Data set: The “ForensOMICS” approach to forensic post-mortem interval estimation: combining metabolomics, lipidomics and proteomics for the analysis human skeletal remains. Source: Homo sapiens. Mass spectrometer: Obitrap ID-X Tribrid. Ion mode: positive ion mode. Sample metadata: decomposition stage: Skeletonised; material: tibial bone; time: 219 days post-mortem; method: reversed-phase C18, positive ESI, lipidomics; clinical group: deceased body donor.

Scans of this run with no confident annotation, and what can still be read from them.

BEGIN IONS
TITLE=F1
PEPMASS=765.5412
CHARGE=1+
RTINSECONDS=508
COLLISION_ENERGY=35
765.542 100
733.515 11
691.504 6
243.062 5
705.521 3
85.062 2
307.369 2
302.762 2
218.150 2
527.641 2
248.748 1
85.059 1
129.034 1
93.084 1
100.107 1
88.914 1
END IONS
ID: Precursor loses CH4O to 733.515, C2H4O2 to 705.521.

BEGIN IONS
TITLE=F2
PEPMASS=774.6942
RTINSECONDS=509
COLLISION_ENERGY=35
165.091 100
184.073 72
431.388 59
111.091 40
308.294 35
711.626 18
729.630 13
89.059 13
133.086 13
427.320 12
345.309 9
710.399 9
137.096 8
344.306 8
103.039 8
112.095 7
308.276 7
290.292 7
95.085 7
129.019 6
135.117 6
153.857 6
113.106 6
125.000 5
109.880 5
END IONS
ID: Small ions: 137.096 C9H13O+, 111.091 C6H11N2+, 89.059 C4H9O2+.

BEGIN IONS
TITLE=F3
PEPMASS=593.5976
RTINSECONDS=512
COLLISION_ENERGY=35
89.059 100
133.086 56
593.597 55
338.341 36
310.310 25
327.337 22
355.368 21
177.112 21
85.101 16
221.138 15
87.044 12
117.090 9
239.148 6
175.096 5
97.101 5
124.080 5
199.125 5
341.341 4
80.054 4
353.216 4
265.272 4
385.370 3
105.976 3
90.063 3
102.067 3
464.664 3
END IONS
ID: [M+H]+ of C38H76N2O2; a weak lead is CCCCCCCCCCCCCCCCCC(=O)NCCNC(=O)CCCCCCCCCCCCCCCCC or something close to it. The spectrum may be mixed.
Chance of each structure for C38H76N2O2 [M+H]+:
- 0.57 CCCCCCCCCCCCCCCCCC(=O)NCCNC(=O)CCCCCCCCCCCCCCCCC
- 0.43 something else

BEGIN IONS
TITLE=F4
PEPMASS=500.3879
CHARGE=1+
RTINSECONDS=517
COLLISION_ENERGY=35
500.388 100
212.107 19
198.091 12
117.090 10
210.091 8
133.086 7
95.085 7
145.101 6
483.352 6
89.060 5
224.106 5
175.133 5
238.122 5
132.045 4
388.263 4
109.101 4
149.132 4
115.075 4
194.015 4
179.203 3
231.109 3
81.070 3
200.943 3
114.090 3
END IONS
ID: Small ions: 145.101 C11H13+, 117.090 C6H13O2+, 95.085 C7H11+.

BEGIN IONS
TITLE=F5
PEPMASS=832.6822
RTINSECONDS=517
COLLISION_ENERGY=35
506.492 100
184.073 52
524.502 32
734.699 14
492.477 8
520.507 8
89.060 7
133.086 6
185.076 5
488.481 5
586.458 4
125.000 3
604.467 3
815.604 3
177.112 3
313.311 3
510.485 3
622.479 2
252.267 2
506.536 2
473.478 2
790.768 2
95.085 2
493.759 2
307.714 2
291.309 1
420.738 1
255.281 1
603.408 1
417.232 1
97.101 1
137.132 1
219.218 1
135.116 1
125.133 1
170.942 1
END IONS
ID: Small ions: 89.060 C4H9O2+.

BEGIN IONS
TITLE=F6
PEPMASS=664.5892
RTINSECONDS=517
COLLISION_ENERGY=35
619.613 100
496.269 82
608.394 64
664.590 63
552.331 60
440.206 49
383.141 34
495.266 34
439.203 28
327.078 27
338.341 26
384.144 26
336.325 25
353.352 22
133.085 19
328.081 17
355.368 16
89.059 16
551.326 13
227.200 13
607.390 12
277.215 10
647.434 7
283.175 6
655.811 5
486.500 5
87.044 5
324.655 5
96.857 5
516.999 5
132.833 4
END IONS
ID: Small ions: 89.059 C4H9O2+. Possible markers: 89.059 (polyethylene glycol unit). The spectrum may be mixed.

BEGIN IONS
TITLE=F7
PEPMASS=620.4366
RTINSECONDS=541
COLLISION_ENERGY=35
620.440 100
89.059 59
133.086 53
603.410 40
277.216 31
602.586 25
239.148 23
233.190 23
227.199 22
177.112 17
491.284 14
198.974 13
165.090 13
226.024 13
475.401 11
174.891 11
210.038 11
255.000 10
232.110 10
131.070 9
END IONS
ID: Precursor loses NH3 to 603.410. Small ions: 131.070 C6H11O3+, 89.059 C4H9O2+. Possible markers: 89.059 (polyethylene glycol unit).

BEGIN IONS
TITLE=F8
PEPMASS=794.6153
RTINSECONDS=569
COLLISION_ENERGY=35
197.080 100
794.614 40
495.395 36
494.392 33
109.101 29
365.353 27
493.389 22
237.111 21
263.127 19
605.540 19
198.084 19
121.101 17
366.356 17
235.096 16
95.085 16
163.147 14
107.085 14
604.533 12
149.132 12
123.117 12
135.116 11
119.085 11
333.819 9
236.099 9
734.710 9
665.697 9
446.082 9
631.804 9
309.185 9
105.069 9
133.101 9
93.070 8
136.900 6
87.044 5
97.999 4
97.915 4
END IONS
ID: Small ions: 121.101 C9H13+, 109.101 C8H13+, 95.085 C7H11+. The spectrum may be mixed.
